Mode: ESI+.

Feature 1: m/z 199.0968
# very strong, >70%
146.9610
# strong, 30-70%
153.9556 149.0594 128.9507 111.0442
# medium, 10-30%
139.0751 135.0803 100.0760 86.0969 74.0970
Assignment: Small ions: 111.0442 C6H7O2+. It comes off at 9.9 min.

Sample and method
Organism or sample type: Nostoc punctiforme
MS platform: Q Exactive
Study design: Nostoc punctiforme wild type and a pks2 knockout mutant were grown on nitrogen-replete (BG11) and nitrogen-free (BG110) agar. Colonies and surrounding agar were extracted to compare metabolite profiles between mutant and wild type.
Preparation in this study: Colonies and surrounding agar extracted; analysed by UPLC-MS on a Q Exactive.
Run details: genotype: wild type; strain: ATCC 29133 (PCC 73102); medium: BG110 agar (no nitrogen); extract: colony and surrounding agar
Title: Nostoc punctiforme ATCC 29133
